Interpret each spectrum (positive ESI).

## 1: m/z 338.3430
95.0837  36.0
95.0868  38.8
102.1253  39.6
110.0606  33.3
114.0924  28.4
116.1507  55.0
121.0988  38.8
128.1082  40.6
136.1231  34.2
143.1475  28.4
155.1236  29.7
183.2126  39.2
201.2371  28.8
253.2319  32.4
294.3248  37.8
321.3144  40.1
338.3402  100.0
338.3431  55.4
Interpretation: Ion formula probably C22H44NO+. This scan alone may not settle the call.

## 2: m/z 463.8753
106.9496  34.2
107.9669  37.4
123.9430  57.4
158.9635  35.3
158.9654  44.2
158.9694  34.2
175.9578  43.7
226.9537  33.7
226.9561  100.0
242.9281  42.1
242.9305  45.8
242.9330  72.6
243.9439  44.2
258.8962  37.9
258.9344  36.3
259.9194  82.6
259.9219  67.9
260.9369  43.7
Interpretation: Reads as inorganic or metal-containing ion. (p = 0.65).

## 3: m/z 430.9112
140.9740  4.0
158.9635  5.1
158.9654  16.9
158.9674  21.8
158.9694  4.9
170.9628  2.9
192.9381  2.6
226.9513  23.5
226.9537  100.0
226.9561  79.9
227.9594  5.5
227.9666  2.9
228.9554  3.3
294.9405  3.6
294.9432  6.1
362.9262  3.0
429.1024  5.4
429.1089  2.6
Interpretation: Reads as inorganic or metal-containing ion. (p = 0.65).

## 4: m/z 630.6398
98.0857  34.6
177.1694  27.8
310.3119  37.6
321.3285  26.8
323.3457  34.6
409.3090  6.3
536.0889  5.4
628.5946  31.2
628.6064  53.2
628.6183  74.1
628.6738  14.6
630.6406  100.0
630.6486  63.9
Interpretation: Reads as inorganic or metal-containing ion. (p = 0.65).

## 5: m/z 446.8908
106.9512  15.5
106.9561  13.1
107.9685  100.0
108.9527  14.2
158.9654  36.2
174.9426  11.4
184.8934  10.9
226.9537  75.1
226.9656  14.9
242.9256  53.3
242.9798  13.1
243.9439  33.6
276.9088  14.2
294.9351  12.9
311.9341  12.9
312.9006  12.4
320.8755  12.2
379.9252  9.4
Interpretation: Reads as inorganic or metal-containing ion. (p = 0.65).

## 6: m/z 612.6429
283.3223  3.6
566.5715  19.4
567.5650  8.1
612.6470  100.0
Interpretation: Reads as inorganic or metal-containing ion. (p = 0.65).

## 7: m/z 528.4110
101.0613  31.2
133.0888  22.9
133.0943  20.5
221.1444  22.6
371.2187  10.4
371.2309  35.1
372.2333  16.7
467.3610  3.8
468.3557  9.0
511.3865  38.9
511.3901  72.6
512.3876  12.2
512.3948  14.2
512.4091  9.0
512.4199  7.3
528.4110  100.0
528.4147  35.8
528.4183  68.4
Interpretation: Ion formula probably C26H58NO9+. The call may need more than this one scan.

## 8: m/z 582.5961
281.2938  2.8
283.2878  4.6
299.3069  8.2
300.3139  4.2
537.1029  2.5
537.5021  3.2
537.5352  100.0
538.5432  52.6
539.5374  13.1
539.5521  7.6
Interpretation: Reads as inorganic or metal-containing ion. (p = 0.65).

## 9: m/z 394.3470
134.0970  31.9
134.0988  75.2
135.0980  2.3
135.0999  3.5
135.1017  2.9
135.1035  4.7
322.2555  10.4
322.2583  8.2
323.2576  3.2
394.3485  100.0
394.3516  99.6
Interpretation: Ion formula probably C28H44N+. The call may need more than this one scan.

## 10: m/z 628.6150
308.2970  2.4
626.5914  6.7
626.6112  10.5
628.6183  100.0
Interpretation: Reads as inorganic or metal-containing ion. (p = 0.65).

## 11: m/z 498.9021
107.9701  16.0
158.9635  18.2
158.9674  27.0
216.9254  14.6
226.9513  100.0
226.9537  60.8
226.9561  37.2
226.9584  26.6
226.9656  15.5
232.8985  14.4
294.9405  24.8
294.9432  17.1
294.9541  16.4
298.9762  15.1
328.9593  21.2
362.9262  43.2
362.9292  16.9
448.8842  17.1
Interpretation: Reads as inorganic or metal-containing ion. (p = 0.65).

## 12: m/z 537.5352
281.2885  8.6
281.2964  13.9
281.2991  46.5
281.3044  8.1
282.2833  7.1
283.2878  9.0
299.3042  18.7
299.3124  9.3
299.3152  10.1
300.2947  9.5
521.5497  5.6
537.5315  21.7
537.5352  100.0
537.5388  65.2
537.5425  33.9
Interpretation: Ion formula probably C34H69N2O2+.

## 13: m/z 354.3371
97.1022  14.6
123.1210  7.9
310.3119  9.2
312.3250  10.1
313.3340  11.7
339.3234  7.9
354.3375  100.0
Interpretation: Ion formula probably C22H44NO2+. (p = 0.58).
Fragment ions: m/z 354.3375 C22H44NO2+ precursor; m/z 312.3250 C20H42NO+ loss of C2H2O; m/z 310.3119 C20H40NO+ loss of C2H4O; m/z 97.1022 C7H13+

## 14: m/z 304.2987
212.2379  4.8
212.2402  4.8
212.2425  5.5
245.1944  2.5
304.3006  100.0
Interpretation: Ion formula probably C21H38N+. This scan alone may not settle the call.

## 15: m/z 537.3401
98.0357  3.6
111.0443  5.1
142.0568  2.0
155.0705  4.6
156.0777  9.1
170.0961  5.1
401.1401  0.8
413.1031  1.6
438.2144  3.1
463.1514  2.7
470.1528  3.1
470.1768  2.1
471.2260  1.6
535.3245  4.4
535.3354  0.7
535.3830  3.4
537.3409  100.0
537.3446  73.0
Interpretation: Likely CC(C)(C)CC(C)(C)c1ccc(OCCOCCOCCOCCOCCOCCOCCO)cc1 (C28H50O8, [M+Na]+).

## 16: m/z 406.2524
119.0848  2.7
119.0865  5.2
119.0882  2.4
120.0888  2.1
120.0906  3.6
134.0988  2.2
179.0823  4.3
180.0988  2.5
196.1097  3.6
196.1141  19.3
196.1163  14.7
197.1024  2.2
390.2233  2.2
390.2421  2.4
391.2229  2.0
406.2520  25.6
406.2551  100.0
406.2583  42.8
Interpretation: Ion formula probably C30H32N+. This scan alone may not settle the call.

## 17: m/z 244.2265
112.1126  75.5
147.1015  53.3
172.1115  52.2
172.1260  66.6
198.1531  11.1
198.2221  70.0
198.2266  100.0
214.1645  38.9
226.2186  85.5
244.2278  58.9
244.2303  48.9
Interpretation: Ion formula probably C14H30NO2+.

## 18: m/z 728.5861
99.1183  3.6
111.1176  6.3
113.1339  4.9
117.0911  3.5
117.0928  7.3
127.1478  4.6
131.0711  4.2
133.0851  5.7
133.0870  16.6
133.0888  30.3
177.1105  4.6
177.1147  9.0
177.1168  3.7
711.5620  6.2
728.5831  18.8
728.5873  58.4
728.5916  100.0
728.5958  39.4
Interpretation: Ion formula probably C38H82NO11+. (p = 0.57).
Fragment ions: m/z 728.5958 C38H82NO11+ precursor; m/z 728.5916 C38H82NO11+ precursor; m/z 728.5873 C38H82NO11+ precursor; m/z 728.5831 C38H82NO11+ precursor; m/z 711.5620 C38H79O11+ loss of NH3; m/z 131.0711 C6H11O3+; m/z 127.1478 C9H19+; m/z 117.0911 C6H13O2+; m/z 113.1339 C8H17+; m/z 111.1176 C8H15+; m/z 99.1183 C7H15+

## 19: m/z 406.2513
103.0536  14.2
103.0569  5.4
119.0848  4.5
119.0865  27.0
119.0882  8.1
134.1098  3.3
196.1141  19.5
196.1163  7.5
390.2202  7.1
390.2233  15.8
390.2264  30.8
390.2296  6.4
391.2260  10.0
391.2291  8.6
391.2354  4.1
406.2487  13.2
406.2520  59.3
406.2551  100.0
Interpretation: Ion formula probably C30H32N+.

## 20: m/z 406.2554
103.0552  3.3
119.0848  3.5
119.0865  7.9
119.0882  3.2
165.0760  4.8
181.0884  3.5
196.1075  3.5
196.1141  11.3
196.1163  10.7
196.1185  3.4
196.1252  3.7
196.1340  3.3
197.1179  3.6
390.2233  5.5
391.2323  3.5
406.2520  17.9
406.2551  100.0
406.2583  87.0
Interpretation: Ion formula probably C30H32N+.

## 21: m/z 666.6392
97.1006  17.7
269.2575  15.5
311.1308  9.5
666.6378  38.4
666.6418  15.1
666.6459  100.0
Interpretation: Ion formula probably C42H84NO4+.

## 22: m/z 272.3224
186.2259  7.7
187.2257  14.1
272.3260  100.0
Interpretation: Ion formula probably C18H40N+. What was isolated is the M+2 isotope of that ion.

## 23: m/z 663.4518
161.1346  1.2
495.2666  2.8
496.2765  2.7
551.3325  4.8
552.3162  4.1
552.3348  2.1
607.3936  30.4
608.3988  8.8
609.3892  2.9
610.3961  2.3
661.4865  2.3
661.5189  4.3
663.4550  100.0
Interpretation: Ion formula probably C42H64O4P+. (p = 0.57).
Candidates for C42H63O4P [M+H]+, with the chance of each: Tris(2,4-di-tert-butylphenyl)phosphate, CC(C)(C)c1ccc(OP(=O)(Oc2ccc(C(C)(C)C)cc2C(C)(C)C)Oc2ccc(C(C)(C)C)cc2C(C)(C)C)c(C(C)(C)C)c1 (0.13); none of these (0.87)
Fragment ions: m/z 663.4550 C42H64O4P+ precursor; m/z 607.3936 C38H56O4P+ loss of C4H8; m/z 551.3325 C34H48O4P+ loss of C8H16; m/z 495.2666 C30H40O4P+ loss of C12H24

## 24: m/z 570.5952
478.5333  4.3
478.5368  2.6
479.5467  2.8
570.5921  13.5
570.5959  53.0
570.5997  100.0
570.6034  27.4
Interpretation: Ion formula probably C40H76N+. (p = 0.89).
Candidates for C40H76N [M]+, with the chance of each: benzyl-dihexadecyl-methylazanium, CCCCCCCCCCCCCCCC[N+](C)(CCCCCCCCCCCCCCCC)Cc1ccccc1 (0.34); benzyl-methyl-octadecyl-tetradecylazanium, CCCCCCCCCCCCCCCCCC[N+](C)(CCCCCCCCCCCCCC)Cc1ccccc1 (0.06); benzyl-tri(undecyl)azanium, CCCCCCCCCCC[N+](CCCCCCCCCCC)(CCCCCCCCCCC)Cc1ccccc1 (0.05); none of these (0.55)
Fragment ions: m/z 570.6034 C40H76N+ precursor; m/z 570.5997 C40H76N+ precursor; m/z 570.5959 C40H76N+ precursor; m/z 570.5921 C40H76N+ precursor; m/z 478.5368 C33H68N+ loss of C7H8; m/z 478.5333 C33H68N+ loss of C7H8

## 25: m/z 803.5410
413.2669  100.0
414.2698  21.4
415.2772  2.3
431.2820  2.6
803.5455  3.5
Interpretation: Ion formula probably C48H76NaO8+. (p = 0.68).

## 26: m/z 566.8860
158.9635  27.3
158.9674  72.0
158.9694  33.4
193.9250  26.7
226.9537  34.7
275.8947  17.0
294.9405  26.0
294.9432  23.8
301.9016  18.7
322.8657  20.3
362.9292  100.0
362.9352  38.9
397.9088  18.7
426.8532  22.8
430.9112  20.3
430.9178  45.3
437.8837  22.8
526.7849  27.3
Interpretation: Reads as inorganic or metal-containing ion. (p = 0.65).

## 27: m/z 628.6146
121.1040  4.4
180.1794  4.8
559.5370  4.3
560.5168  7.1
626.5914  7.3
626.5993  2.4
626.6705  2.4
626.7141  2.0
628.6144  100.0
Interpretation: Reads as inorganic or metal-containing ion. (p = 0.65).

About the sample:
The study covers: Penicillium atramentosum, Vibrio cholerae O1 biovar El Tor
Acquired on: timsTOF fleX
Preparation in this study: LC-TIMS-MS/MS and MALDI-TIMS-qTOF imaging on a timsTOF fleX; samples at 1 mg/mL in methanol.
Method: timsTOF fleX
Study: TIMSCONVERT Raw Data LC-TIMS-MS/MS MALDI-TIMS-qTOF-DD MAALDI-TIMS-qTOF-IMS
